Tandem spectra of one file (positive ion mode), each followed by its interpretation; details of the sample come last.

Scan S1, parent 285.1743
81.0331 7 C5H5O+
110.0955 24 C7H12N+
125.0052 100 C6H5OS+
126.0085 6
138.0905 11 C8H12NO+
145.0420 12 C5H9N2OS+
146.0741 20 C5H12N3S+
147.0581 79 C5H11N2OS+
153.0362 4 C8H9OS+
170.0619 12 C8H12NOS+
Best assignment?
Tentatively CN=C(NC)NCCSCc1ccc(CN(C)C)o1 (C13H24N4OS, [M+H]+). Estimated probability 0.70. Retention 0.4 min.
Candidates for C13H24N4OS [M+H]+, with the chance of each: CN=C(NC)NCCSCc1ccc(CN(C)C)o1 (0.70); none of these (0.30)

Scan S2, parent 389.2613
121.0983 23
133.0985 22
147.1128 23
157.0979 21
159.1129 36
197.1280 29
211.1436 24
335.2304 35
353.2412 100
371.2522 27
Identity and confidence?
Ranked ion formulas (unconfirmed): C19H37N2O6+ (score 0.40, explains 92%). Losses from the precursor: H2O to 371.2522, 2 H2O to 353.2412, 3 H2O to 335.2304. Retention 4.7 min.

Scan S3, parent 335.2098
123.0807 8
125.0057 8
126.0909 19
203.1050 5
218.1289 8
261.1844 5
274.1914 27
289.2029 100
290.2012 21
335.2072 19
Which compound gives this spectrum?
Ranked ion formulas (unconfirmed): C17H27N4O3+ (score 0.14, explains 85%); C14H31N4O3S+ (score 0.08, explains 83%). Losses from the precursor: CH2O2 to 289.2029. Retention 3.2 min.

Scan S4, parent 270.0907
81.0333 28 C5H5O+
97.0763 22 C5H9N2+
102.0365 49 C4H8NS+
125.0049 100 C6H5OS+
130.0561 46
135.0924 23 C8H11N2+
148.0742 30 C9H10NO+
165.1020 28 C9H13N2O+
177.1004 16 C10H13N2O+ loss of CH3NO2S
191.1172 19 C11H15N2O+ loss of HNO2S
Which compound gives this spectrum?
Ion formula probably C11H16N3O3S+. Estimated probability 0.69. Retention 0.7 min.

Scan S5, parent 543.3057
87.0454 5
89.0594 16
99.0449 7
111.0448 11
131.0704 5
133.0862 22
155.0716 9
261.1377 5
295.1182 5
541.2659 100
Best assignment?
Ion formula probably C24H47O13+. Some main peaks are unassigned, so the spectrum may be mixed. Retention 3.8 min.

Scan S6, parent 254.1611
70.0649 3
98.0598 10 C5H8NO+
122.0957 3
125.0706 20 C6H9N2O+
167.1177 32 C9H15N2O+ loss of C2H5N3O
168.1210 3
194.1288 7 C10H16N3O+ loss of CH4N2O
195.1127 100 C10H15N2O2+ loss of CH5N3
196.1157 10
254.1609 10 C11H20N5O2+ (precursor)
Annotation?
[M+H]+ of C11H19N5O2; a weak lead is Verpacamide A, NC(N)=NCCCC1NC(=O)C2CCCN2C1=O or something close to it. Estimated probability 0.68. Retention 0.5 min.
Candidates for C11H19N5O2 [M+H]+, with the chance of each: Verpacamide A, NC(N)=NCCCC1NC(=O)C2CCCN2C1=O (0.68); none of these (0.32)

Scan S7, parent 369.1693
85.0294 8 C4H5O2+
91.0548 46 C7H7+ benzyl/tropylium
92.0579 4
97.0295 9 C5H5O2+
119.0862 100 C9H11+ from *C(CC)c1ccccc1
120.0898 9
144.0666 5 C6H10NO3+
164.1084 65
165.1114 6
207.1148 29 C16H15+
Identity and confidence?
Likely CCC(C(=O)NC(=O)NC1OC(CO)C(O)C(O)C1O)c1ccccc1 (C17H24N2O7, [M+H]+). Class: Benzene and substituted derivatives. Estimated probability 0.77. Retention 4.0 min.
Candidates for C17H24N2O7 [M+H]+, with the chance of each: CCC(C(=O)NC(=O)NC1OC(CO)C(O)C(O)C1O)c1ccccc1 (0.77); none of these (0.23)

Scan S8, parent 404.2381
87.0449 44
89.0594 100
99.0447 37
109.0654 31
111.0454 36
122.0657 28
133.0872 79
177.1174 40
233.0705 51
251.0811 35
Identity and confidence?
Fragments with one fitting formula: 111.0454 C6H7O2+, 89.0594 C4H9O2+, 87.0449 C4H7O2+. Commonly read as 89.0594 (polyethylene glycol unit), though other structures fit. Retention 4.1 min.

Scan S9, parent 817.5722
247.1663 5 C16H23O2+
319.2388 4
337.2490 23 C24H33O+
338.2515 6
355.2587 100 C24H35O2+
356.2617 26
357.2654 4
373.2695 80 C24H37O3+
374.2728 23
391.2787 4
Which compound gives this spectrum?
Ion formula probably C48H81O10+. A better scan would help confirm this. Estimated probability 0.66. Retention 4.6 min.
Candidates for C24H40O5 [2M+H]+, with the chance of each: cholic acid, CC(CCC(=O)O)C1CCC2C3C(O)CC4CC(O)CCC4(C)C3CC(O)C12C (0.30); none of these (0.70)

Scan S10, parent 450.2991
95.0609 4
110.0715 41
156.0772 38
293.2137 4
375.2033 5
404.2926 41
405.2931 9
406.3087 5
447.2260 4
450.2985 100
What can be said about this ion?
Ranked ion formulas (unconfirmed): C24H40N3O5+ (score 0.10, explains 86%). Losses from the precursor: CO2 to 406.3087, CH2O2 to 404.2926. Fragments with one fitting formula: 95.0609 C5H7N2+. Retention 4.5 min.

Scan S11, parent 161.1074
103.0536 6 C8H7+ loss of C2H6N2
115.0535 18 C9H7+ loss of CH6N2
116.0588 5
117.0684 27 C9H9+ loss of CH4N2
118.0713 6
127.0534 9
143.0724 50
144.0803 100 C10H10N+ loss of NH3
145.0835 13
155.0596 12
Which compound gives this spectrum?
Likely Tryptamine, NCCc1c[nH]c2ccccc12 (C10H12N2, [M+H]+). Class: Indoles and derivatives. Estimated probability 0.83. Retention 1.3 min.
Candidates for C10H12N2 [M+H]+, with the chance of each: Tryptamine, NCCc1c[nH]c2ccccc12 (0.83); none of these (0.17)

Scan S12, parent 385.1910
125.0050 63 C6H5OS+
130.0558 28
143.0639 28 C6H11N2S+
176.0487 76
200.0977 19
201.1030 23
224.0971 28
237.1058 24 C12H17N2OS+
246.0892 21 C9H16N3O3S+
251.1219 100 C13H19N2OS+
What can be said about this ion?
C17H29N4O4S+; most likely C17H28N4O4S as [M+H]+. No structure assigned. Estimated probability 0.81. Retention 1.1 min.

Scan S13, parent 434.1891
127.0860 15 C6H11N2O+
169.0966 49 C8H13N2O2+
201.0690 44
237.1588 17 C13H21N2O2+
306.1293 10
323.1555 19
374.1678 12 C15H28N5O2S2+ loss of C2H4O2
392.1780 16 C15H30N5O3S2+ loss of C2H2O
416.1805 11 C17H30N5O3S2+ loss of H2O
434.1885 100 C17H32N5O4S2+ (precursor)
What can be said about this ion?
C17H32N5O4S2+; most likely C17H31N5O4S2 as [M+H]+. No structure assigned. A better scan would help confirm this. Estimated probability 0.80. Retention 0.5 min.

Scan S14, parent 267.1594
91.0563 4
121.1006 3 C9H13+
123.0807 12
149.0976 4
163.1177 3
208.1450 3
209.0803 4 C11H13O4+ loss of C4H10
249.1447 10 C15H21O3+ loss of H2O
252.1626 5
267.1586 100 C15H23O4+ (precursor)
What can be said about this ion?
C15H23O4+; most likely C15H22O4 as [M+H]+. No structure assigned. Estimated probability 0.71. Retention 4.0 min.

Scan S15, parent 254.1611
70.0649 4
98.0598 10 C5H8NO+
122.0961 3
125.0706 22 C6H9N2O+
167.1177 31 C9H15N2O+ loss of C2H5N3O
168.1208 3
194.1284 5 C10H16N3O+ loss of CH4N2O
195.1126 100 C10H15N2O2+ loss of CH5N3
196.1160 9
254.1609 9 C11H20N5O2+ (precursor)
Annotation?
[M+H]+ of C11H19N5O2; a weak lead is Verpacamide A, NC(N)=NCCCC1NC(=O)C2CCCN2C1=O or something close to it. Estimated probability 0.68. Retention 0.5 min.
Candidates for C11H19N5O2 [M+H]+, with the chance of each: Verpacamide A, NC(N)=NCCCC1NC(=O)C2CCCN2C1=O (0.68); none of these (0.32)

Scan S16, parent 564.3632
87.0444 14 C4H7O2+
89.0601 81 C4H9O2+
103.0382 16 C4H7O3+
133.0866 100 C6H13O3+
134.0898 17
177.1136 38
277.1087 10
309.1300 10 C16H21O6+
323.1482 11
547.3405 17
What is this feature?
Ion formula probably C24H54NO13+. Class: Organooxygen compounds. Estimated probability 0.76. Retention 3.9 min.

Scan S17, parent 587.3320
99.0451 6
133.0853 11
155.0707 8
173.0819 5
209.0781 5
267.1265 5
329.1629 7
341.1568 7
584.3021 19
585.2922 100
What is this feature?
Ion formula probably C26H51O14+. A better scan would help confirm this. Some main peaks are unassigned, so the spectrum may be mixed. Retention 3.8 min.

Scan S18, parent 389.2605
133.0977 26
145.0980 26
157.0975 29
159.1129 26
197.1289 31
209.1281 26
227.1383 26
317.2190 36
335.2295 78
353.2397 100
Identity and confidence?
Ranked ion formulas (unconfirmed): C19H37N2O6+ (score 0.29, explains 100%). Losses from the precursor: 2 H2O to 353.2397, 3 H2O to 335.2295. Retention 5.1 min.

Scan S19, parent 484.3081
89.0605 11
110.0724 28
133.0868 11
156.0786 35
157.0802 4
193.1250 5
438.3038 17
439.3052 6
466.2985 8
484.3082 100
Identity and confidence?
Losses from the precursor: H2O to 466.2985, CH2O2 to 438.3038. Fragments with one fitting formula: 89.0605 C4H9O2+. Commonly read as 89.0605 (polyethylene glycol unit), though other structures fit. Retention 4.4 min.

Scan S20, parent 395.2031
86.0959 28 C5H12N+
164.1069 46 C10H14NO+
200.0909 29 C9H14NO4+
209.1259 25 C11H17N2O2+
212.1287 35 C11H18NO3+
216.1243 38
230.1387 100 C11H20NO4+
309.1823 95
311.1595 68 C15H23N2O5+ loss of CH8O4
357.2032 32
What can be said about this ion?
Ion formula probably C16H31N2O9+. A better scan would help confirm this. Estimated probability 0.71. Retention 0.9 min.

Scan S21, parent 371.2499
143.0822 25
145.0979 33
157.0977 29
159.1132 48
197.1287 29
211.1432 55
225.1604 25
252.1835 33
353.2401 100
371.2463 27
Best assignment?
Ranked ion formulas (unconfirmed): C19H35N2O5+ (score 0.36, explains 100%). Losses from the precursor: H2O to 353.2401. Retention 4.7 min.

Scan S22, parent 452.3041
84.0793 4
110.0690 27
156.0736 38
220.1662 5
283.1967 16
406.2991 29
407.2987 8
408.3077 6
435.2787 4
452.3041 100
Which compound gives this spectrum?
Losses from the precursor: NH3 to 435.2787, CH2O2 to 406.2991. Fragments with one fitting formula: 84.0793 C5H10N+. Retention 4.6 min.

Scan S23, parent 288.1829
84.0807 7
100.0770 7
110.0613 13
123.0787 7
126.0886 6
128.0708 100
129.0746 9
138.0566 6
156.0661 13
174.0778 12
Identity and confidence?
Ranked ion formulas (unconfirmed): C14H26NO5+ (score 0.09, explains 62%). Fragments with one fitting formula: 110.0613 C6H8NO+, 100.0770 C5H10NO+, 84.0807 C5H10N+. Retention 3.7 min.

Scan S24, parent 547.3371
89.0601 61 C4H9O2+ from *CCOCCO
133.0866 100 C6H13O3+ from *CCOCCOCCO
134.0877 8
171.0351 8
173.1322 7 C13H17+
177.1144 21
277.1013 8
291.1297 7
293.1409 9
351.0967 7
Identity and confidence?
Likely dodecaethylene glycol, OCCOCCOCCOCCOCCOCCOCCOCCOCCOCCOCCOCCO (C24H50O13, [M+H]+). Estimated probability 0.78. Retention 3.9 min.
Candidates for C24H50O13 [M+H]+, with the chance of each: dodecaethylene glycol, OCCOCCOCCOCCOCCOCCOCCOCCOCCOCCOCCOCCO (0.78); none of these (0.22)

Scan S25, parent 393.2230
150.0910 24 C9H12NO+
164.1071 26 C10H14NO+
198.1113 9 C10H16NO3+
212.1285 22 C11H18NO3+
216.1229 22 C10H18NO4+
230.1389 100 C11H20NO4+
307.1648 25 C16H23N2O4+ loss of CH10O4
309.1813 54 C16H25N2O4+ loss of CH8O4
355.1872 20
357.2035 9 C17H29N2O6+ loss of 2 H2O
What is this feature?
C17H33N2O8+; most likely C17H32N2O8 as [M+H]+. No structure assigned. A better scan would help confirm this. Estimated probability 0.91. Retention 1.1 min.

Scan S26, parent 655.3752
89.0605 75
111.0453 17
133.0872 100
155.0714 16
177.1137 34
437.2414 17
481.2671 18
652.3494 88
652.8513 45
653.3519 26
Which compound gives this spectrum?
Fragments with one fitting formula: 111.0453 C6H7O2+, 89.0605 C4H9O2+. Commonly read as 89.0605 (polyethylene glycol unit), though other structures fit. Retention 4.3 min.

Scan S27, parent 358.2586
81.0696 43 C6H9+
85.0271 12 C4H5O2+
95.0852 100 C7H11+
96.0880 11
137.1322 81 C10H17+
144.1013 17 C7H14NO2+
155.1431 54 C10H19O+
172.1677 14 C10H22NO+
329.0642 10
358.2582 90 C19H36NO5+ (precursor)
Annotation?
C19H36NO5+; most likely C19H35NO5 as [M+H]+. No structure assigned. Estimated probability 0.76. Retention 4.9 min.

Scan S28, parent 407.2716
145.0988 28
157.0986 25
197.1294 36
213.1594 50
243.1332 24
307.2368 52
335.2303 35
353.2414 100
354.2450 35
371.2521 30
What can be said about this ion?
Losses from the precursor: 2 H2O to 371.2521, 3 H2O to 353.2414. Retention 4.7 min.

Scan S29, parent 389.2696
145.1010 38 C11H13+
147.1176 35 C11H15+
159.1173 51 C12H15+
161.1336 33 C12H17+
199.1471 34 C15H19+
211.1492 31 C16H19+
335.2389 35 C24H31O+ loss of 3 H2O
353.2496 80 C24H33O2+ loss of 2 H2O
355.2644 100
371.2584 40 C24H35O3+ loss of H2O
What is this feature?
The ion is C24H37O4+. Class: Steroids and steroid derivatives. A better scan would help confirm this. Estimated probability 0.98. Retention 4.9 min.

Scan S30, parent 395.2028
132.1014 34 C6H14NO2+
184.0612 26 C8H10NO4+
215.1389 23 C10H19N2O3+
218.1002 20 C9H16NO5+
233.1487 24 C10H21N2O4+
293.1495 18 C15H21N2O4+
295.1660 28 C15H23N2O4+
311.1607 100 C15H23N2O5+ loss of CH8O4
341.1694 27 C16H25N2O6+ loss of 3 H2O
359.1830 17 C16H27N2O7+ loss of 2 H2O
Best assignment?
C16H31N2O9+; most likely C16H30N2O9 as [M+H]+. No structure assigned. Estimated probability 0.85. Retention 0.7 min.

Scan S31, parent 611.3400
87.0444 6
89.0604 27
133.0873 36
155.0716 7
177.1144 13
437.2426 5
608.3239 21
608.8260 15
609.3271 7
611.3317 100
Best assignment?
Fragments with one fitting formula: 89.0604 C4H9O2+, 87.0444 C4H7O2+. Commonly read as 89.0604 (polyethylene glycol unit), though other structures fit. Retention 4.2 min.

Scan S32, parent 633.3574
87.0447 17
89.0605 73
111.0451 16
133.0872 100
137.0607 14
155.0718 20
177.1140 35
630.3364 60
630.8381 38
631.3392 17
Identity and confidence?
Fragments with one fitting formula: 89.0605 C4H9O2+, 87.0447 C4H7O2+. Commonly read as 89.0605 (polyethylene glycol unit), though other structures fit. Retention 4.2 min.

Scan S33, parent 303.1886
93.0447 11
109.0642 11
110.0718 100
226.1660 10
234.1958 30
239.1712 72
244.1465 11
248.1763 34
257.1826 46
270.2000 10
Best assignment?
Losses from the precursor: CH2O2 to 257.1826, CH2O2 + H2O to 239.1712. Retention 3.6 min.

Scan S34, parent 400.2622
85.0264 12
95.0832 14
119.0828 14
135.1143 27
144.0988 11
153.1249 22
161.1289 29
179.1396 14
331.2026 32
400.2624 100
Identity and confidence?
No annotation. Retention 4.6 min.

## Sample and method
Organism or sample type: Homo sapiens
Instrument: maXis
Study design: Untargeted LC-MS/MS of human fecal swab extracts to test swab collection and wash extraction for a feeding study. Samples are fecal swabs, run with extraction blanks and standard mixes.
Sample: material: feces (swab extract); extract: 90% ethanol, resuspended in 50% methanol; method: C18 RP-UHPLC, positive ESI, Bruker maXis Impact HD
Data set: feeding study
Accession: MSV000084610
